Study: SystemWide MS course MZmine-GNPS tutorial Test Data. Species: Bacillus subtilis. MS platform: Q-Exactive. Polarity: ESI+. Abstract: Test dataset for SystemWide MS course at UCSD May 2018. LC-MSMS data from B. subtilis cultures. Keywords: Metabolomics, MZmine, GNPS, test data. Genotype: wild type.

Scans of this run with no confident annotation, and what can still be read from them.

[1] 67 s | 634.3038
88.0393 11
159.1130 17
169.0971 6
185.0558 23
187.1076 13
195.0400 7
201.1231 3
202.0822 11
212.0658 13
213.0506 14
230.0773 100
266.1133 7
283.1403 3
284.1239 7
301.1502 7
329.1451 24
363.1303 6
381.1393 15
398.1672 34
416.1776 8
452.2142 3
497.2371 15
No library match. No formula scored well. Small ions: 169.0971 C8H13N2O2+, 159.1130 C7H15N2O2+, 88.0393 C3H6NO2+.

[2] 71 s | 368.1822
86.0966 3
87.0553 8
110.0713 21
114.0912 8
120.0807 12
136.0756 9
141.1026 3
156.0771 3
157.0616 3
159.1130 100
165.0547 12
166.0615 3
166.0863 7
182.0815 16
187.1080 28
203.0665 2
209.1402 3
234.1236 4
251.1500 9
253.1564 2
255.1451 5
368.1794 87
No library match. No formula scored well. Small ions: 159.1130 C7H15N2O2+, 136.0756 C8H10NO+, 120.0807 C8H10N+, 114.0912 C6H12NO+, 110.0713 C5H8N3+, 87.0553 C3H7N2O+. Often a marker: 110.0713 (histidine immonium); isomers are possible.

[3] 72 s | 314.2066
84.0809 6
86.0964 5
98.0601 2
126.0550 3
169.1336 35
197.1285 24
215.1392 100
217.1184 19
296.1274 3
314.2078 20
Tentatively Val-Pro-Val, CC(C)C(N)C(=O)N1CCCC1C(=O)NC(C(=O)O)C(C)C or a related isomer (C15H27N3O4, [M+H]+).
Annotated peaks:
  m/z 84.0809 C5H10N+
  m/z 86.0964 C5H12N+
  m/z 169.1336 C9H17N2O+
  m/z 197.1285 C10H17N2O2+
  m/z 215.1392 C10H19N2O3+ loss of C5H9NO
  m/z 217.1184 C9H17N2O4+ loss of C6H11N
  m/z 314.2078 precursor
Structure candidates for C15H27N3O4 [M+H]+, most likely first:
  Val-Pro-Val, CC(C)C(N)C(=O)N1CCCC1C(=O)NC(C(=O)O)C(C)C, p=0.69
  none of these, p=0.31

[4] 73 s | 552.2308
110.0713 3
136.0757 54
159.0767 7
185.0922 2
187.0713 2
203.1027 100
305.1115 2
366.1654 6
Tentatively CC(NC(=O)C(N)CC(=O)O)C(=O)NC(Cc1ccc(O)cc1)C(=O)N1CCCC1C(=O)NC(CO)C(=O)O or a related isomer (C24H33N5O10, [M+H]+). Likely class: Polypeptides.
Annotated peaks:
  m/z 136.0757 C8H10NO+
  m/z 159.0767 C6H11N2O3+
  m/z 203.1027 C8H15N2O4+
  m/z 366.1654 C17H24N3O6+
Structure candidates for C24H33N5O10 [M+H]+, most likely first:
  CC(NC(=O)C(N)CC(=O)O)C(=O)NC(Cc1ccc(O)cc1)C(=O)N1CCCC1C(=O)NC(CO)C(=O)O, p=0.55
  none of these, p=0.45

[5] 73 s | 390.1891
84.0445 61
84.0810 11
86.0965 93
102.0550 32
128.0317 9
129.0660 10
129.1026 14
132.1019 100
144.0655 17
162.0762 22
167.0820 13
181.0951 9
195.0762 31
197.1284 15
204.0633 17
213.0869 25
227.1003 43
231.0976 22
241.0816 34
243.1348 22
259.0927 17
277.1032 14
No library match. No formula scored well. Small ions: 167.0820 C8H11N2O2+, 162.0762 C6H12NO4+, 144.0655 C6H10NO3+, 132.1019 C6H14NO2+, 129.1026 C6H13N2O+, 129.0660 C5H9N2O2+, 102.0550 C4H8NO2+, 86.0965 C5H12N+, 84.0810 C5H10N+, 84.0445 C4H6NO+. Often a marker: 86.0965 (leucine or isoleucine immonium), 84.0445 (glutamate or glutamine fragment); isomers are possible.

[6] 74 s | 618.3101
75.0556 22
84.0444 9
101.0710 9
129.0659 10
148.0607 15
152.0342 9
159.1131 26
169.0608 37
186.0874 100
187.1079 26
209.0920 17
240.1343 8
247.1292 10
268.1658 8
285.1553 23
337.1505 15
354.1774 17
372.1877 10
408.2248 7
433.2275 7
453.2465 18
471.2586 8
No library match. No formula scored well. Small ions: 169.0608 C7H9N2O3+, 159.1131 C7H15N2O2+, 148.0607 C5H10NO4+, 129.0659 C5H9N2O2+, 101.0710 C4H9N2O+, 84.0444 C4H6NO+, 75.0556 C2H7N2O+.

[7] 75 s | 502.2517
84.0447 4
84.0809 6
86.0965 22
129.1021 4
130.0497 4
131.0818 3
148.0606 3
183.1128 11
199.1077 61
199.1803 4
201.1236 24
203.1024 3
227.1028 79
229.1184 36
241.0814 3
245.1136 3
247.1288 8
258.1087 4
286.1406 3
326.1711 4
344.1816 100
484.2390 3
C21H36N5O9+; most likely C21H35N5O9 as [M+H]+. No structure assigned. A better scan would help confirm this.
Annotated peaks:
  m/z 84.0809 C5H10N+
  m/z 86.0965 C5H12N+
  m/z 183.1128 C9H15N2O2+
  m/z 199.1077 C9H15N2O3+
  m/z 201.1236 C9H17N2O3+
  m/z 227.1028 C10H15N2O4+
  m/z 229.1184 C10H17N2O4+
  m/z 247.1288 C10H19N2O5+
  m/z 344.1816 C15H26N3O6+

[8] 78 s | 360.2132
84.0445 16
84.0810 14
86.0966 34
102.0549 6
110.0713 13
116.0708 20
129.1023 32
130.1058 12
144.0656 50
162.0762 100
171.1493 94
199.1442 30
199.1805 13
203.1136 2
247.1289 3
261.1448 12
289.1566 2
Tentatively Leu-Val-Glu, CC(C)CC(N)C(=O)NC(C(=O)NC(CCC(=O)O)C(=O)O)C(C)C or a related isomer (C16H29N3O6, [M+H]+).
Annotated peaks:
  m/z 84.0445 C4H6NO+
  m/z 84.0810 C5H10N+
  m/z 86.0966 C5H12N+
  m/z 102.0549 C4H8NO2+
  m/z 110.0713 C5H8N3+
  m/z 116.0708 C5H10NO2+
  m/z 129.1023 C6H13N2O+
  m/z 144.0656 C6H10NO3+
  m/z 162.0762 C6H12NO4+
  m/z 171.1493 C9H19N2O+
  m/z 199.1442 C10H19N2O2+
  m/z 199.1805 C11H23N2O+
  m/z 261.1448 C11H21N2O5+ loss of C5H9NO

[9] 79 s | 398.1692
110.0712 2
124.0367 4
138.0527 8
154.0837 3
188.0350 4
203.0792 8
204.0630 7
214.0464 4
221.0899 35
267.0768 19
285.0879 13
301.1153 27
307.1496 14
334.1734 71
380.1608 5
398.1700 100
C19H25N3NaO5+; most likely C19H25N3O5 as [M+Na]+. No structure assigned. Another ion of the same compound would help confirm this.
Annotated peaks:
  m/z 124.0367 C4H7NNaO2+
  m/z 138.0527 C5H9NNaO2+
  m/z 154.0837 C6H13NNaO2+
  m/z 188.0350 C10H6NO3+
  m/z 203.0792 C9H12N2NaO2+
  m/z 204.0630 C9H11NNaO3+
  m/z 214.0464 C7H8N3O5+
  m/z 221.0899 C9H14N2NaO3+
  m/z 301.1153 C14H18N2NaO4+ loss of C5H7NO
  m/z 307.1496 C13H22N3NaO4+•
  m/z 398.1700 precursor

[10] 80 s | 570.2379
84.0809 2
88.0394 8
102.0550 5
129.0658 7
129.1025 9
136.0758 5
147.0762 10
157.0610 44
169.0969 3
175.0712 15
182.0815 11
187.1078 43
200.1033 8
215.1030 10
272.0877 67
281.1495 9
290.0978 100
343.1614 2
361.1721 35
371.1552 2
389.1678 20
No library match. Tentative formulas, best first: C22H37N5NaO11+, score 0.22. Small ions: 157.0610 C6H9N2O3+, 147.0762 C5H11N2O3+, 136.0758 C8H10NO+, 129.1025 C6H13N2O+, 129.0658 C5H9N2O2+, 88.0394 C3H6NO2+.

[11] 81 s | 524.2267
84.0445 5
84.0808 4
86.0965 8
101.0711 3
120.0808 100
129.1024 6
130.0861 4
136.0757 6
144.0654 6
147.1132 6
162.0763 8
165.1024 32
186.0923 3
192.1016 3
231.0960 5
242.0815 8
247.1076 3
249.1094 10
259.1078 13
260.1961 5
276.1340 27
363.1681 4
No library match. No formula scored well. Small ions: 165.1024 C9H13N2O+, 162.0763 C6H12NO4+, 147.1132 C6H15N2O2+, 144.0654 C6H10NO3+, 136.0757 C8H10NO+, 129.1024 C6H13N2O+, 120.0808 C8H10N+, 86.0965 C5H12N+, 84.0445 C4H6NO+. Often a marker: 120.0808 (phenylalanine immonium); isomers are possible.

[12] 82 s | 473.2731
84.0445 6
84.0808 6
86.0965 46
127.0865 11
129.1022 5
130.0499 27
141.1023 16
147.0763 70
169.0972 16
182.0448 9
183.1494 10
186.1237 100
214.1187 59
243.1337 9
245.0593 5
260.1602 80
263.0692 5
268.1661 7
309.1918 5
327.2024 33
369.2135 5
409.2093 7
Best ion formula, uncertain: C20H37N6O7+. Another ion of the same compound would help confirm this.
Annotated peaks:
  m/z 84.0445 C4H6NO+
  m/z 84.0808 C5H10N+
  m/z 86.0965 C5H12N+
  m/z 127.0865 C6H11N2O+
  m/z 129.1022 C6H13N2O+
  m/z 130.0499 C5H8NO3+
  m/z 141.1023 C7H13N2O+
  m/z 147.0763 C5H11N2O3+
  m/z 169.0972 C8H13N2O2+
  m/z 182.0448 C8H8NO4+
  m/z 183.1494 C10H19N2O+
  m/z 186.1237 C8H16N3O2+
  m/z 214.1187 C9H16N3O3+
  m/z 243.1337 C11H19N2O4+
  m/z 260.1602 C11H22N3O4+
  m/z 268.1661 C13H22N3O3+
  m/z 327.2024 C15H27N4O4+
  m/z 369.2135 C17H29N4O5+
  m/z 409.2093 C19H29N4O6+ loss of CH8N2O

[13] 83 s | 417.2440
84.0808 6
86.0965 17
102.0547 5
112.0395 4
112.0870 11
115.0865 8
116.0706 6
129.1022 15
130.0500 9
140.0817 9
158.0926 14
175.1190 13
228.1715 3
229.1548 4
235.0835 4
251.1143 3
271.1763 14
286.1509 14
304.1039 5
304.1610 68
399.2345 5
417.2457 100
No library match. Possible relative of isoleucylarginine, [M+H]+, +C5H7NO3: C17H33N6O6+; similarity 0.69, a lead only. Tentative formulas, best first: C17H33N6O6+, score 0.33. Small ions: 158.0926 C6H12N3O2+, 140.0817 C6H10N3O+, 130.0500 C5H8NO3+, 129.1022 C6H13N2O+, 116.0706 C5H10NO2+, 115.0865 C5H11N2O+, 112.0870 C5H10N3+, 112.0395 C5H6NO2+, 102.0547 C4H8NO2+, 86.0965 C5H12N+, 84.0808 C5H10N+. Often a marker: 86.0965 (leucine or isoleucine immonium); isomers are possible.

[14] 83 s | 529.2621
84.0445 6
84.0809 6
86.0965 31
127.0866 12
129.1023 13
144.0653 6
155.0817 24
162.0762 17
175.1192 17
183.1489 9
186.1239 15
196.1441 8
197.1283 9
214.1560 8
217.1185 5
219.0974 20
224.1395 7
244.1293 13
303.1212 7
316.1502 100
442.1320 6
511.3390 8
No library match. No formula scored well. Small ions: 162.0762 C6H12NO4+, 155.0817 C7H11N2O2+, 144.0653 C6H10NO3+, 129.1023 C6H13N2O+, 127.0866 C6H11N2O+, 86.0965 C5H12N+, 84.0809 C5H10N+, 84.0445 C4H6NO+. Often a marker: 86.0965 (leucine or isoleucine immonium); isomers are possible.

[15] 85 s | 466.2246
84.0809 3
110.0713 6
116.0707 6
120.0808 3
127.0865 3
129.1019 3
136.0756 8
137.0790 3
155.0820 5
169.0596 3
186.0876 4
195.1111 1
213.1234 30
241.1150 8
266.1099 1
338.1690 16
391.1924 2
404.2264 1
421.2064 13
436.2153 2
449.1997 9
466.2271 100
C19H33N5NaO7+; most likely C19H33N5O7 as [M+Na]+. No structure assigned.
Annotated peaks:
  m/z 84.0809 C5H10N+
  m/z 110.0713 C5H8N3+
  m/z 116.0707 C5H10NO2+
  m/z 120.0808 C8H10N+
  m/z 127.0865 C6H11N2O+
  m/z 129.1019 C6H13N2O+
  m/z 136.0756 C8H10NO+
  m/z 155.0820 C7H11N2O2+
  m/z 169.0596 C5H7N5O2+•
  m/z 186.0876 C7H12N3O3+
  m/z 213.1234 C10H17N2O3+
  m/z 338.1690 C14H25N3NaO5+
  m/z 421.2064 C18H30N4NaO6+ loss of CH3NO
  m/z 449.1997 C19H30N4NaO7+ loss of NH3
  m/z 466.2271 precursor

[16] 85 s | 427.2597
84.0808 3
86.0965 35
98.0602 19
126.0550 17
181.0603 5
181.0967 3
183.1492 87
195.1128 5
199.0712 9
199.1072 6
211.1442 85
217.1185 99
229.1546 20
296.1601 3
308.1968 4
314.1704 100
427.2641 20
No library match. No formula scored well. Small ions: 126.0550 C6H8NO2+, 98.0602 C5H8NO+, 86.0965 C5H12N+. Often a marker: 86.0965 (leucine or isoleucine immonium); isomers are possible.

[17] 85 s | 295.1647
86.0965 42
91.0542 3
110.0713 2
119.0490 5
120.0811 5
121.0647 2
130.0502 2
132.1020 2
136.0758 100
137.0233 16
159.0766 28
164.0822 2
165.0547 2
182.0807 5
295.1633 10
Likely Ile-Tyr, CCC(C)C(N)C(=O)NC(Cc1ccc(O)cc1)C(=O)O or a close isomer (C15H22N2O4, [M+H]+). Likely class: Carboxylic acids and derivatives.
Annotated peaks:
  m/z 86.0965 C5H12N+
  m/z 119.0490 C8H7O+
  m/z 120.0811 C8H10N+
  m/z 136.0758 C8H10NO+
  m/z 137.0233 C7H5O3+
  m/z 159.0766 C6H11N2O3+
  m/z 182.0807 C9H12NO3+
  m/z 295.1633 precursor
Structure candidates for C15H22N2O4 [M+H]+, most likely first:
  H-Leu-Tyr-OH, CC(C)CC(N)C(=O)NC(Cc1ccc(O)cc1)C(=O)O, p=0.30
  Ile-Tyr, CCC(C)C(N)C(=O)NC(Cc1ccc(O)cc1)C(=O)O, p=0.06
  H-Tyr-Leu-OH, CC(C)CC(NC(=O)C(N)Cc1ccc(O)cc1)C(=O)O, p=0.06
  none of these, p=0.58

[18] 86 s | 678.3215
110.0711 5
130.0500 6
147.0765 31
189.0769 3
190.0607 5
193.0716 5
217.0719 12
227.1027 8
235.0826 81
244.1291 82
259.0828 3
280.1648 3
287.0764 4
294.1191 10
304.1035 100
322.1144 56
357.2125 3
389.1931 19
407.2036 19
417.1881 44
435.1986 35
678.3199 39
Best ion formula, uncertain: C29H44N9O10+. Likely class: Polypeptides.
Annotated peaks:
  m/z 110.0711 C5H8N3+
  m/z 130.0500 C5H8NO3+
  m/z 147.0765 C5H11N2O3+
  m/z 190.0607 C9H8N3O2+
  m/z 217.0719 C10H9N4O2+
  m/z 227.1027 C10H15N2O4+
  m/z 235.0826 C10H11N4O3+
  m/z 244.1291 C10H18N3O4+
  m/z 287.0764 C12H15O8+
  m/z 678.3199 precursor

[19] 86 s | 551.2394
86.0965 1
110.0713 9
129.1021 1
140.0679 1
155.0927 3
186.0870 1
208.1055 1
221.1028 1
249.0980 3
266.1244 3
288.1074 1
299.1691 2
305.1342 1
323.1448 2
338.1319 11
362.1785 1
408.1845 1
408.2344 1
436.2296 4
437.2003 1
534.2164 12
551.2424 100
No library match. No formula scored well. Small ions: 155.0927 C6H11N4O+, 129.1021 C6H13N2O+, 110.0713 C5H8N3+, 86.0965 C5H12N+. Often a marker: 110.0713 (histidine immonium); isomers are possible.

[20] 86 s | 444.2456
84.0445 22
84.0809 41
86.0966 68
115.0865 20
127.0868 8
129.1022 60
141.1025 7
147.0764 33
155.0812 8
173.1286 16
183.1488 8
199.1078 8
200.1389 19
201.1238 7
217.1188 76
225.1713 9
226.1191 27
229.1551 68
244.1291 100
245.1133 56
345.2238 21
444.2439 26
Best ion formula, uncertain: C19H34N5O7+.
Annotated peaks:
  m/z 84.0445 C4H6NO+
  m/z 84.0809 C5H10N+
  m/z 86.0966 C5H12N+
  m/z 115.0865 C5H11N2O+
  m/z 127.0868 C6H11N2O+
  m/z 129.1022 C6H13N2O+
  m/z 141.1025 C7H13N2O+
  m/z 147.0764 C5H11N2O3+
  m/z 155.0812 C7H11N2O2+
  m/z 173.1286 C8H17N2O2+
  m/z 183.1488 C10H19N2O+
  m/z 199.1078 C9H15N2O3+
  m/z 200.1389 C9H18N3O2+
  m/z 201.1238 C9H17N2O3+
  m/z 217.1188 C9H17N2O4+
  m/z 225.1713 C11H21N4O+
  m/z 226.1191 C10H16N3O3+
  m/z 229.1551 C11H21N2O3+
  m/z 244.1291 C10H18N3O4+
  m/z 245.1133 C10H17N2O5+
  m/z 444.2439 precursor

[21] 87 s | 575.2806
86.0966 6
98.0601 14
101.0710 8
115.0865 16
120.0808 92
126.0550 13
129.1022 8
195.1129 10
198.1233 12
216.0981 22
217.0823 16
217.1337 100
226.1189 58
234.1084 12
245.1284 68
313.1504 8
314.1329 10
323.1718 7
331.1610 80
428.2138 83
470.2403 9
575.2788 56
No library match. Tentative formulas, best first: C27H39N6O8+, score 0.10. Small ions: 129.1022 C6H13N2O+, 126.0550 C6H8NO2+, 120.0808 C8H10N+, 115.0865 C5H11N2O+, 101.0710 C4H9N2O+, 98.0601 C5H8NO+, 86.0966 C5H12N+. Often a marker: 120.0808 (phenylalanine immonium); isomers are possible.

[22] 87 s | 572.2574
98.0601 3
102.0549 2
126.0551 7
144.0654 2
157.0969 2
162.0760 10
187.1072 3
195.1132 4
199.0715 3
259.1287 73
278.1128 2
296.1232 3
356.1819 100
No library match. No formula scored well. Small ions: 162.0760 C6H12NO4+, 126.0551 C6H8NO2+.
